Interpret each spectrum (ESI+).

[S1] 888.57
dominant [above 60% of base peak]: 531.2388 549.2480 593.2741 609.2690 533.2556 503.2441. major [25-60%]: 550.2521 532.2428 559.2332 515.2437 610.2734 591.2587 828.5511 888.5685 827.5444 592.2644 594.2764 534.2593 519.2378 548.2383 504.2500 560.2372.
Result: Tentative composition C55H75N4O6+. The selected precursor is its M+1 isotope peak. Retention 10.9 min.

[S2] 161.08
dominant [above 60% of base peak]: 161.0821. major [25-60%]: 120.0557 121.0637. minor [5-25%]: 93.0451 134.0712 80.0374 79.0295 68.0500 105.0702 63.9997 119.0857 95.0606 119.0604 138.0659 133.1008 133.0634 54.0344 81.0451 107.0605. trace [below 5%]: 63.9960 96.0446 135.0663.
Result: Low-mass fragments fit 135.0663 C6H7N4+, 107.0605 C6H7N2+, 96.0446 C5H6NO+, 95.0606 C5H7N2+, 93.0451 C5H5N2+, 81.0451 C4H5N2+, 79.0295 C4H3N2+, 68.0500 C4H6N+, 54.0344 C3H4N+. Retention 10.9 min.

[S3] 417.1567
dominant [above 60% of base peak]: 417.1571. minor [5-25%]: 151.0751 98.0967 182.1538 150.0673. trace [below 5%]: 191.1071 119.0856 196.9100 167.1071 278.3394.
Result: Low-mass fragments fit 167.1071 C10H15O2+, 119.0856 C9H11+, 98.0967 C6H12N+. Retention 10.9 min.

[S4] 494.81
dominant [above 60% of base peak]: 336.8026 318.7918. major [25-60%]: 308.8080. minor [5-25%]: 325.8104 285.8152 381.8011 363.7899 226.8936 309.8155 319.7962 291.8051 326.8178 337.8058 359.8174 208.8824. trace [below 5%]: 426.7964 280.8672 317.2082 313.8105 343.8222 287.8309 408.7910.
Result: Likely inorganic or metal-containing ion. Confidence 0.80. Retention 11.0 min.

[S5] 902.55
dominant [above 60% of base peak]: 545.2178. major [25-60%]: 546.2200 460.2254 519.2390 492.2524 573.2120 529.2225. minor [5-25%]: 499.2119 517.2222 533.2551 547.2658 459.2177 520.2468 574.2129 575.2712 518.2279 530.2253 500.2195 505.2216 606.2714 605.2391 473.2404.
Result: C55H73N4O7+; most likely C55H72N4O7 as [M+H]+. No structure assigned. The selected precursor is its M+1 isotope peak. Confidence 0.82. Retention 11.0 min.

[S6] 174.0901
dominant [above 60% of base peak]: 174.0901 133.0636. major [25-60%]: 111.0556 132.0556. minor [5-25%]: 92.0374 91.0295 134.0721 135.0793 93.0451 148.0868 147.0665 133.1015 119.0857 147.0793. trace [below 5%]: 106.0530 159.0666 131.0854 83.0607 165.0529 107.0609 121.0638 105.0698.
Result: Low-mass fragments fit 159.0666 C8H7N4+, 147.0665 C7H7N4+, 132.0556 C7H6N3+, 119.0857 C9H11+. Retention 11.0 min.

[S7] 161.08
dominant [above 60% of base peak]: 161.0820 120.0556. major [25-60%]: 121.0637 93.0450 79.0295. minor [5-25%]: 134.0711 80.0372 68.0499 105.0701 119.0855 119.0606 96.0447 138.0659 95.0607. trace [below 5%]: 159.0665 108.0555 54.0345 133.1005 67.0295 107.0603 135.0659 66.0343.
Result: Low-mass fragments fit 108.0555 C5H6N3+, 96.0447 C5H6NO+, 95.0607 C5H7N2+, 93.0450 C5H5N2+, 79.0295 C4H3N2+, 68.0499 C4H6N+. Retention 11.0 min.

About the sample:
Organism: Euphorbiaceae
Mass spectrometer: Q-Exactive Plus
Preparation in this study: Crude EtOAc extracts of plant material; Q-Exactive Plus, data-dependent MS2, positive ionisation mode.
Material: plant crude extract
Setting: New Caledonia
Method: Q-Exactive Plus, ddMS2, positive mode
Extract: ethyl acetate
Project: New Caledonian Euphorbiaceae part1
Accession: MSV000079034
